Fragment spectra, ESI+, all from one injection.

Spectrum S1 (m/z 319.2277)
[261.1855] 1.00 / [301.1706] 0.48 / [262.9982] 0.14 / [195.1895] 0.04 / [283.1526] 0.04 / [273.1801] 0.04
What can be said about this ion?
Composition C20H31O3+; not identified further. A better scan would help confirm this. (p = 0.98). Eluted at 307 s.
Peaks: 261.1855 C17H25O2+ loss of C3H6O

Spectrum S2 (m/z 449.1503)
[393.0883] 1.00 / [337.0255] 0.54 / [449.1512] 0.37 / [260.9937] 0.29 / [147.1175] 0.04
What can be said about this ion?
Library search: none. Candidate ion formulas, none certain: C19H31O8P2+, score 0.44; C24H27NaO5P+, score 0.10. Neutral losses: C4H8 to 393.0883. Eluted at 303 s.

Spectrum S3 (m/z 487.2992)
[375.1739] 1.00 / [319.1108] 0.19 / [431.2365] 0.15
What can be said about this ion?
Tentatively CC(C)(C)c1cc2c(c(C(C)(C)C)c1)OP(=O)(O)Oc1c(cc(C(C)(C)C)cc1C(C)(C)C)C2 (C29H43O4P, [M+H]+). Class: Organic phosphoric acids and derivatives. (p = 0.54). Eluted at 315 s.
Peaks: 431.2365 C25H36O4P+ loss of C4H8; 375.1739 C21H28O4P+; 319.1108 C17H20O4P+
Candidates for C29H43O4P [M+H]+, with the chance of each: 0.54 CC(C)(C)c1cc2c(c(C(C)(C)C)c1)OP(=O)(O)Oc1c(cc(C(C)(C)C)cc1C(C)(C)C)C2; 0.04 CC(C)(C)c1ccc2c(C(C)(C)C)c1Cc1c(C(C)(C)C)ccc(c1C(C)(C)C)OP(=O)(O)O2; 0.04 COP1(=O)Oc2c(cc(C(C)(C)C)cc2C(C)(C)C)-c2cc(C(C)(C)C)cc(C(C)(C)C)c2O1; 0.04 CC(C)(C)c1cc2c(c(C(C)(C)C)c1)Cc1c(cc(C(C)(C)C)cc1C(C)(C)C)OP(=O)(O)O2; 0.34 something else

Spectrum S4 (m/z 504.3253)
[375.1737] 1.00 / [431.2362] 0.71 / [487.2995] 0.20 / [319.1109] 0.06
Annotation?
Best ion formula, uncertain: C29H47NO4P+. (p = 0.59). Eluted at 304 s.
Peaks: 487.2995 C29H44O4P+ loss of NH3; 431.2362 C25H36O4P+ loss of C4H11N; 375.1737 C21H28O4P+; 319.1109 C17H20O4P+
Candidates for C29H43O4P [M+NH4]+, with the chance of each: 0.47 CC(C)(C)c1cc2c(c(C(C)(C)C)c1)OP(=O)(O)Oc1c(cc(C(C)(C)C)cc1C(C)(C)C)C2; 0.53 something else

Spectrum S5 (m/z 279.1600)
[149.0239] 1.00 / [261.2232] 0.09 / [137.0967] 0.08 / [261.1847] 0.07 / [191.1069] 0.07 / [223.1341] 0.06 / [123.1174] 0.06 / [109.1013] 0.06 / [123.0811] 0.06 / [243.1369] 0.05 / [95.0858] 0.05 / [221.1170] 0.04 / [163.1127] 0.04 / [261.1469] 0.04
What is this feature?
Likely formula C16H22O4 ([M+H]+, ion C16H23O4+). Class: Benzene and substituted derivatives. (p = 1.00). Eluted at 318 s.
Peaks: 223.1341 C13H19O3+ loss of C3H4O; 191.1069 C12H15O2+ loss of C4H8O2; 163.1127 C11H15O+; 149.0239 C8H5O3+; 137.0967 C9H13O+; 123.1174 C9H15+; 123.0811 C8H11O+; 109.1013 C8H13+; 95.0858 C7H11+
Candidates for C16H22O4 [M+H]+, with the chance of each: 0.16 Dibutyl phthalate, CCCCOC(=O)c1ccccc1C(=O)OCCCC; 0.08 Diisobutyl phthalate, CC(C)COC(=O)c1ccccc1C(=O)OCC(C)C; 0.08 Octyl hydrogen phthalate, CCCCCCCCOC(=O)c1ccccc1C(=O)O; 0.07 MEHP, CCCCC(CC)COC(=O)c1ccccc1C(=O)O; 0.03 Di-tert-butyl phthalate, CC(C)(C)OC(=O)c1ccccc1C(=O)OC(C)(C)C; 0.58 something else

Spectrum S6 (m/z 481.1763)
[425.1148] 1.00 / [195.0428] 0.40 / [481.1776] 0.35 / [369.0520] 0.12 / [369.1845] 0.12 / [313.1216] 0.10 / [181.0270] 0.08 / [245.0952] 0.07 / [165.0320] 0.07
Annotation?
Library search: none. Candidate ion formulas, none certain: C20H35O9P2+, score 0.42; C25H31NaO6P+, score 0.19. Neutral losses: C4H8 to 425.1148. Eluted at 307 s.

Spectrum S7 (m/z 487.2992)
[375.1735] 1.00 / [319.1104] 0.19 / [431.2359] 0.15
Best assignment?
Tentatively CC(C)(C)c1cc2c(c(C(C)(C)C)c1)OP(=O)(O)Oc1c(cc(C(C)(C)C)cc1C(C)(C)C)C2 (C29H43O4P, [M+H]+). Class: Organic phosphoric acids and derivatives. (p = 0.54). Eluted at 295 s.
Peaks: 431.2359 C25H36O4P+ loss of C4H8; 375.1735 C21H28O4P+; 319.1104 C17H20O4P+
Candidates for C29H43O4P [M+H]+, with the chance of each: 0.54 CC(C)(C)c1cc2c(c(C(C)(C)C)c1)OP(=O)(O)Oc1c(cc(C(C)(C)C)cc1C(C)(C)C)C2; 0.04 CC(C)(C)c1ccc2c(C(C)(C)C)c1Cc1c(C(C)(C)C)ccc(c1C(C)(C)C)OP(=O)(O)O2; 0.04 COP1(=O)Oc2c(cc(C(C)(C)C)cc2C(C)(C)C)-c2cc(C(C)(C)C)cc(C(C)(C)C)c2O1; 0.04 CC(C)(C)c1cc2c(c(C(C)(C)C)c1)Cc1c(cc(C(C)(C)C)cc1C(C)(C)C)OP(=O)(O)O2; 0.34 something else

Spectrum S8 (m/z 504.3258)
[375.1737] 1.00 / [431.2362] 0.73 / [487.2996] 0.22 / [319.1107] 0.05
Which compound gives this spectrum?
Best ion formula, uncertain: C29H47NO4P+. (p = 0.59). Eluted at 314 s.
Peaks: 487.2996 C29H44O4P+ loss of NH3; 431.2362 C25H36O4P+ loss of C4H11N; 375.1737 C21H28O4P+; 319.1107 C17H20O4P+
Candidates for C29H43O4P [M+NH4]+, with the chance of each: 0.47 CC(C)(C)c1cc2c(c(C(C)(C)C)c1)OP(=O)(O)Oc1c(cc(C(C)(C)C)cc1C(C)(C)C)C2; 0.53 something else

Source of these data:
Sample origin: Homo sapiens
Mass spectrometer: LTQ Velos ETD
Sample: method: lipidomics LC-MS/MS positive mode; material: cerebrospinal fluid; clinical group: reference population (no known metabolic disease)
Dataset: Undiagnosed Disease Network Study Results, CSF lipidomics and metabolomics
